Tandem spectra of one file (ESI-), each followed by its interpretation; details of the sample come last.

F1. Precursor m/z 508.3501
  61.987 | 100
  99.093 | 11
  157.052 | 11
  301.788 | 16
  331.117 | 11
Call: No confident formula. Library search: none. Observed at 4.0 min. Energy setting: 40.

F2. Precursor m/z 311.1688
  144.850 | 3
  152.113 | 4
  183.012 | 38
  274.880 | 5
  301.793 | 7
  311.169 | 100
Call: Likely formula C17H28O3S ([M-H]-, ion C17H27O3S-). Estimated probability 0.71. Observed at 4.1 min. Energy setting: 40.
Structure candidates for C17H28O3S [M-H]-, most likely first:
C11-LAS, CCCCCCC(CCCC)c1ccc(S(=O)(=O)O)cc1, p=0.18
4-undecan-3-ylbenzenesulfonic acid, CCCCCCCCC(CC)c1ccc(S(=O)(=O)O)cc1, p=0.08
4-undecylbenzenesulfonic acid, CCCCCCCCCCCc1ccc(S(=O)(=O)O)cc1, p=0.04
other, p=0.70
Fragment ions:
311.169 precursor
183.012 C8H7O3S-

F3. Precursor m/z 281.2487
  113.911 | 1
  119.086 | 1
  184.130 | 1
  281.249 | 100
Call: Best ion formula, uncertain: C18H33O2-. Observed at 4.1 min. Energy setting: 40.

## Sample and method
Mass spectrometer: Thermo Q Exactive HF hybrid Orbitrap
Run type: blank
Study: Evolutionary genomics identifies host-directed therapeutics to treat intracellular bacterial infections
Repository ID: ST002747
